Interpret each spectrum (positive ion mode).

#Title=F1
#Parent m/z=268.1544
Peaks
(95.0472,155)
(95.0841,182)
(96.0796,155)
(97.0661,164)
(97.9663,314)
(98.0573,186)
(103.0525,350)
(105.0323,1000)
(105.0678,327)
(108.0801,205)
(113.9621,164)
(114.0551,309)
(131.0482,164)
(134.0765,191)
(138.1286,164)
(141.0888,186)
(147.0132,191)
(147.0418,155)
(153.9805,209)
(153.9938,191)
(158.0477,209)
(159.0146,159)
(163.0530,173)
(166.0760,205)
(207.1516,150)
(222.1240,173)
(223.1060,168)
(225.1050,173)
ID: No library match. Candidate ion formulas, none certain: C14H22NO4+ (score 0.12, explains 54%). By mass alone: 114.0551 C5H8NO2+. Retention 391 s.

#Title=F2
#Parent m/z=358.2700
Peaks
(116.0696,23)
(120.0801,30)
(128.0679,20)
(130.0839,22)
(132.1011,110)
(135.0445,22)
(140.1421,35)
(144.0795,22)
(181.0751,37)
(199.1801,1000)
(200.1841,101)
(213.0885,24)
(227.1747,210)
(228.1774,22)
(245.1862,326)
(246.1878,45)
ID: Assigned ions: 227.1747 C12H23N2O2+, 199.1801 C11H23N2O+. C18H36N3O4+; most likely C18H35N3O4 as [M+H]+. No structure assigned. Confidence 0.96. Retention 401 s.
Candidates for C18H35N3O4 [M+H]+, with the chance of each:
- Leu-leu-leu, CC(C)CC(N)C(=O)NC(CC(C)C)C(=O)NC(CC(C)C)C(=O)O, p=0.17
- Ile-Ile-Ile, CCC(C)C(N)C(=O)NC(C(=O)NC(C(=O)O)C(C)CC)C(C)CC, p=0.03
- something else, p=0.80

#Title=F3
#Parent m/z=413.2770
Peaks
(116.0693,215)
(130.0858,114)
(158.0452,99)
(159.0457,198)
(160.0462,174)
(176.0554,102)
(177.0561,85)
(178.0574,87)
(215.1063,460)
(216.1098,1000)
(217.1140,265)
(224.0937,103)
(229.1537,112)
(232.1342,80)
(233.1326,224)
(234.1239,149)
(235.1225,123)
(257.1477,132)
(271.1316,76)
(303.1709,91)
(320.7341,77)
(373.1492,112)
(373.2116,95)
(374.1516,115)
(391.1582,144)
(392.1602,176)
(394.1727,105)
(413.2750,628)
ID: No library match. Formula: undetermined. By mass alone: 116.0693 C5H10NO2+. Retention 392 s.

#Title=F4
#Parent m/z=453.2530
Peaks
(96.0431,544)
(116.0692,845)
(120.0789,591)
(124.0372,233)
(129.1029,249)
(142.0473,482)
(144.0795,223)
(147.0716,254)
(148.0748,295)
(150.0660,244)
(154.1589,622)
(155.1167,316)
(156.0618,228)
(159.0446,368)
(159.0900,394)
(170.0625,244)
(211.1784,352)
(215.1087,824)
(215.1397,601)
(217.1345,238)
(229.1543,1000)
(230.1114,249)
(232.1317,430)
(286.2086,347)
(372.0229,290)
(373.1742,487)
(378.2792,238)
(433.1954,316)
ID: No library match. Formula: undetermined. By mass alone: 154.1589 C10H20N+, 129.1029 C6H13N2O+, 116.0692 C5H10NO2+. Retention 386 s.

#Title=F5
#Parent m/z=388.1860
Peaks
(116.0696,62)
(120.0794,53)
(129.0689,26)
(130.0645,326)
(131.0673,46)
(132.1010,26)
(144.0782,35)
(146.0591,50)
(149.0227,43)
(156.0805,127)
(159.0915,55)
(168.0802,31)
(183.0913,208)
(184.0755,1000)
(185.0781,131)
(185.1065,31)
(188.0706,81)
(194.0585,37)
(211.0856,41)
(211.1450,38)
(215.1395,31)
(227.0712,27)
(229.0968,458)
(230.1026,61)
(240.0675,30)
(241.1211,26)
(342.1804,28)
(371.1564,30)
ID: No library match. Candidate ion formulas, none certain: C17H30N3O5S+ (score 0.54, explains 100%); C20H26N3O5+ (score 0.41, explains 100%). The first would be C17H29N3O5S as [M+H]+. Assuming C17H30N3O5S+: assigned ions: 229.0968 C10H17N2O2S+, 183.0913 C12H11N2+, 156.0805 C11H10N+, 130.0645 C9H8N+. Retention 382 s.

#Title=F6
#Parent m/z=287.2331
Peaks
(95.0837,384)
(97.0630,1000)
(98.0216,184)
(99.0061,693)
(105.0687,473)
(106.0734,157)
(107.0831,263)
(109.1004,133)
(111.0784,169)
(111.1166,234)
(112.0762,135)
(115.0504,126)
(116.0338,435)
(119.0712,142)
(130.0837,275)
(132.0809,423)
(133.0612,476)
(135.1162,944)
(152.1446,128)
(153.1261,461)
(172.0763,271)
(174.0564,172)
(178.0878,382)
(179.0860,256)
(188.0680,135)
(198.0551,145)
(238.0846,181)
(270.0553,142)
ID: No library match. Candidate ion formulas, none certain: C15H31N2O3+ (score 0.09, explains 79%). By mass alone: 111.1166 C8H15+. Retention 387 s.

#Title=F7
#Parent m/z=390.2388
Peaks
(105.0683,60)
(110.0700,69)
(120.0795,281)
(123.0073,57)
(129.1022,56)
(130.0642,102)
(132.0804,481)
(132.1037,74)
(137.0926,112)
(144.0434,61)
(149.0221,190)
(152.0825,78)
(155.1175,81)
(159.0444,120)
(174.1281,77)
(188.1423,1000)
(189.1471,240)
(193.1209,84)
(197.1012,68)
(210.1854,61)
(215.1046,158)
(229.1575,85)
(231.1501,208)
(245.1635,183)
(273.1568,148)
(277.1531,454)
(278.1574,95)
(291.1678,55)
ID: Fragment formulas: 188.1423 C13H18N+, 132.0804 C9H10N+. Best ion formula, uncertain: C21H32N3O4+. Confidence 0.78. Retention 396 s.

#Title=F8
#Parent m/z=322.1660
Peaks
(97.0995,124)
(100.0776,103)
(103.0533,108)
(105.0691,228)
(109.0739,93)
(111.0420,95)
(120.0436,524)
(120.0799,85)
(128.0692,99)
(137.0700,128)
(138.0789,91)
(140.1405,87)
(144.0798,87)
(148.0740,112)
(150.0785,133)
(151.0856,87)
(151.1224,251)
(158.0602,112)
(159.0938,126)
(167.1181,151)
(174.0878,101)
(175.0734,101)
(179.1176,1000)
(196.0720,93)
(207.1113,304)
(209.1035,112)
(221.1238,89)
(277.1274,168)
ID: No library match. Candidate ion formulas, none certain: C18H20N5O+ (score 0.10, explains 92%). By mass alone: 151.1224 C9H15N2+, 140.1405 C9H18N+, 97.0995 C7H13+. Retention 393 s.

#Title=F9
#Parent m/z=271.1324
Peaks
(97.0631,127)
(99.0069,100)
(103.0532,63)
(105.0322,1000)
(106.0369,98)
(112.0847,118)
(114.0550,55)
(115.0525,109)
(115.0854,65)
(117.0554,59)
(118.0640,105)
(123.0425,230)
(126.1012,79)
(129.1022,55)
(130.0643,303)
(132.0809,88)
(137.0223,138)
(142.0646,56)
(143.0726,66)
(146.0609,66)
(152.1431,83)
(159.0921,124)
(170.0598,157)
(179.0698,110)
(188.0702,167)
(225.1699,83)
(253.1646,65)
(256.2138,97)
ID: Best ion formula, uncertain: C17H19O3+. This scan alone may not settle the call. Confidence 0.75. Retention 388 s.

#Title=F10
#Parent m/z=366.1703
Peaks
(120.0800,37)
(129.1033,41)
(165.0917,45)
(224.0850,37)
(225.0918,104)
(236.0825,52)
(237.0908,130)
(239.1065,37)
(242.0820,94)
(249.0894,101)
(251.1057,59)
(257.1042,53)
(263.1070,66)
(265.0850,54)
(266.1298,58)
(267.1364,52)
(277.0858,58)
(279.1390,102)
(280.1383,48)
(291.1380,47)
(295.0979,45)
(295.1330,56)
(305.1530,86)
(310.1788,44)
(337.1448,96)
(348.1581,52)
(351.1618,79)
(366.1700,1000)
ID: Likely metal adduct ion. Confidence 0.57. Retention 404 s.

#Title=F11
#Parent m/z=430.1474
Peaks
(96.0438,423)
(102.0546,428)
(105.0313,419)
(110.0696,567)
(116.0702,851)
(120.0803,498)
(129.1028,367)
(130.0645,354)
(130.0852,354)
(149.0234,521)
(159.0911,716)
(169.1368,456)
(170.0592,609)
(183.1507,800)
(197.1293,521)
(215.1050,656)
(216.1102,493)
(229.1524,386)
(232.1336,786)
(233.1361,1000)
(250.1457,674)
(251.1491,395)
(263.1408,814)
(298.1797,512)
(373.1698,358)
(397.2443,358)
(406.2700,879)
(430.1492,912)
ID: C20H25NNaO8+; most likely C20H25NO8 as [M+Na]+. No structure assigned. Another ion of the same compound would help confirm this. Confidence 0.83. Retention 388 s.

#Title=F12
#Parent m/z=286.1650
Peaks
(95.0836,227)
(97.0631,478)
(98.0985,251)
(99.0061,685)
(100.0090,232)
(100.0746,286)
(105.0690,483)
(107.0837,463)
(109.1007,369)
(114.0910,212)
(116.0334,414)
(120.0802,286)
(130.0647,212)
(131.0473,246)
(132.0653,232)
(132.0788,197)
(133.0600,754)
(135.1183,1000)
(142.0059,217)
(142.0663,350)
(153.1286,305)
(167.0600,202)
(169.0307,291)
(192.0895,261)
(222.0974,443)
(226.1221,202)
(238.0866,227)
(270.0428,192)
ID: Best ion formula, uncertain: C14H24NO5+. Another ion of the same compound would help confirm this. Retention 389 s.

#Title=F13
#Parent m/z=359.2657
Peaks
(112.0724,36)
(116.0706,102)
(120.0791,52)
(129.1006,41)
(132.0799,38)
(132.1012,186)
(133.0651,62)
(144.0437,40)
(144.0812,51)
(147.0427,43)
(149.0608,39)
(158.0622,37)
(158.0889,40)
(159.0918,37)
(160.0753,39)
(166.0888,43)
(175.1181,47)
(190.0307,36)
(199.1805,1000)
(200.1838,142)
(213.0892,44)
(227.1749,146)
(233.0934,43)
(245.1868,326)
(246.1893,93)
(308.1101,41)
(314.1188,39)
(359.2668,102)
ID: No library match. Candidate ion formulas, none certain: C22H35N2O2+ (score 0.41, explains 65%). By mass alone: 116.0706 C5H10NO2+. Retention 399 s.

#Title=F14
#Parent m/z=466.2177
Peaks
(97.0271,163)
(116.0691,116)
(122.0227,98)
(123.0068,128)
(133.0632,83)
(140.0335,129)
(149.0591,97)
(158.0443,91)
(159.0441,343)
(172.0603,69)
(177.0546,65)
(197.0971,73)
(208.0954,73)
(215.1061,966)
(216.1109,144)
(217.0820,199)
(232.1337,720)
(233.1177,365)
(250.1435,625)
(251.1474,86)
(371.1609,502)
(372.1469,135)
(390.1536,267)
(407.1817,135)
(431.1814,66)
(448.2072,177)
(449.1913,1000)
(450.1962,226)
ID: Assigned ions: 449.1913 C22H29N2O8+, 250.1435 C14H20NO3+, 232.1337 C14H18NO2+, 215.1061 C14H15O2+. Tentatively CC(=O)NC1CC(=O)OC1C(O)C(=O)NC(CC(C)C)C1Cc2cccc(O)c2C(=O)O1 or a related isomer (C22H28N2O8, [M+NH4]+). Confidence 0.51. Retention 384 s.
Candidates, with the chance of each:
- CC(=O)NC1CC(=O)OC1C(O)C(=O)NC(CC(C)C)C1Cc2cccc(O)c2C(=O)O1 as [M+NH4]+, p=0.38
- CC(=O)NC(CC(N)=O)C(O)C(O)C(=O)NC(CC(C)C)C1Cc2cccc(O)c2C(=O)O1 as [M+H]+, p=0.14
- something else, p=0.48

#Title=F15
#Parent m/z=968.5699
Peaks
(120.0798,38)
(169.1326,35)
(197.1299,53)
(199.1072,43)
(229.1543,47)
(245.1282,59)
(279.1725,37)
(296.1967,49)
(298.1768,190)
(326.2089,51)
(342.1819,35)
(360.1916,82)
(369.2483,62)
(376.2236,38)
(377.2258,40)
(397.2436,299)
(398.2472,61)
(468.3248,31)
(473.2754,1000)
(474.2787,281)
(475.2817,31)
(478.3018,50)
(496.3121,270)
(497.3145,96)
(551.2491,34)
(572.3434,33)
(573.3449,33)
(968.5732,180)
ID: Peaks explained: 199.1072 C9H15N2O3+, 197.1299 C15H17+. Tentatively CC(C)CC(NC(=O)C(Cc1ccccc1)NC(=O)C1CCCN1C(=O)C1CCCN1C(=O)C(NC(=O)C(NC(=O)C(NC(=O)C1CCCN1C(=O)C(N)C(C)O)C(C)C)C(C)C)C(C)C)C(=O)O or a related isomer (C49H77N9O11, [M+H]+). Confidence 0.50. Retention 403 s.
Candidates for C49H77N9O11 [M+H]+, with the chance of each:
- CC(C)CC(NC(=O)C(Cc1ccccc1)NC(=O)C1CCCN1C(=O)C1CCCN1C(=O)C(NC(=O)C(NC(=O)C(NC(=O)C1CCCN1C(=O)C(N)C(C)O)C(C)C)C(C)C)C(C)C)C(=O)O, p=0.38
- something else, p=0.62

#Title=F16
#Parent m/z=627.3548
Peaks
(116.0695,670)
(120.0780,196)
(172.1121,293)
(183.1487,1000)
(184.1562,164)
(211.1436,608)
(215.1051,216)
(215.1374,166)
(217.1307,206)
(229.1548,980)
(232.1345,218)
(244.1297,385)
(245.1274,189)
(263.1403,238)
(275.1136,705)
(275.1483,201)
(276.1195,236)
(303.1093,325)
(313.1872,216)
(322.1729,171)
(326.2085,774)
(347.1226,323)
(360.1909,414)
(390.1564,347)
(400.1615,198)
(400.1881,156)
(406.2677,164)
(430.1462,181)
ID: Best ion formula, uncertain: C28H52N4NaO10+. This scan alone may not settle the call. Confidence 0.88. Retention 392 s.
Candidates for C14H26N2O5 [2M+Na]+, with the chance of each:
- 3-hydroxydecanoyl asparagine, CCCCCCCC(O)CC(=O)NC(CC(N)=O)C(=O)O (in silico), p=0.13
- NC(=O)CC(NC(=O)CCCCCCCCCO)C(=O)O (in silico), p=0.03
- something else, p=0.84

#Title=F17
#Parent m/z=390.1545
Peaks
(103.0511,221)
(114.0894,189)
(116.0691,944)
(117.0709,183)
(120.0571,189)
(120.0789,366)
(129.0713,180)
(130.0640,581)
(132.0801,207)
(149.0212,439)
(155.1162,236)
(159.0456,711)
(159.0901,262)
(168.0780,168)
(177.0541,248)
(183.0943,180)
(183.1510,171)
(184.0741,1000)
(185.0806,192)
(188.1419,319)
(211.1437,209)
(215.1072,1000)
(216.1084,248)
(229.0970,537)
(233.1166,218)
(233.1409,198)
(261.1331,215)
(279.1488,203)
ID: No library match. Candidate ion formulas, none certain: C19H25N3O4P+ (score 0.27, explains 93%). By mass alone: 116.0691 C5H10NO2+. Retention 385 s.

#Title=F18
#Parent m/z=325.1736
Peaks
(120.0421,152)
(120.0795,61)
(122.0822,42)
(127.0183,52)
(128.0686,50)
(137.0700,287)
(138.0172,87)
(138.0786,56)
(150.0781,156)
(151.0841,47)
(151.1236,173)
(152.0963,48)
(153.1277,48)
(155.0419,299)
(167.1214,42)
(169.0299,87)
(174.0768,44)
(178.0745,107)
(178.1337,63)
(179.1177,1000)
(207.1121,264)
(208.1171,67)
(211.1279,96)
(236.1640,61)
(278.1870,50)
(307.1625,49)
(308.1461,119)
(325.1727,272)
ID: C14H26N2NaO5+; most likely C14H26N2O5 as [M+Na]+. No structure assigned. Another ion of the same compound would help confirm this. Confidence 0.79. Retention 390 s.

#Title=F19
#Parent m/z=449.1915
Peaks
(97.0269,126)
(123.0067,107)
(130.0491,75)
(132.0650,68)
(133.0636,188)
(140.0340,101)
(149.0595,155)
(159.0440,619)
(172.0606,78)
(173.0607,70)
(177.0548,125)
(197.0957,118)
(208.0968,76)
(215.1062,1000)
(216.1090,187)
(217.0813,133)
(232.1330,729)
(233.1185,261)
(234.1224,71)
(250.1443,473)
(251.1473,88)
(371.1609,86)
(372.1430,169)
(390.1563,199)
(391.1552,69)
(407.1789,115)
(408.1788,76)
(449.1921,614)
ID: Assigned ions: 232.1330 C14H18NO2+, 215.1062 C14H15O2+. Tentatively CC(=O)NC1CC(=O)OC1C(O)C(=O)NC(CC(C)C)C1Cc2cccc(O)c2C(=O)O1 or a related isomer (C22H28N2O8, [M+H]+). Confidence 0.52. Retention 395 s.
Candidates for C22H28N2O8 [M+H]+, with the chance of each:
- CC(=O)NC1CC(=O)OC1C(O)C(=O)NC(CC(C)C)C1Cc2cccc(O)c2C(=O)O1, p=0.42
- something else, p=0.58

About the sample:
Source: Photorhabdus or Xenorhabdus
Instrument: impact
Preparation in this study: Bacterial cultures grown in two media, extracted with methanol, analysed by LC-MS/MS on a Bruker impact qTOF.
Method: Bruker impact qTOF LC-MS/MS
Material: bacterial culture extract
Extract: methanol
Data set: PhotoXeno Thai screen
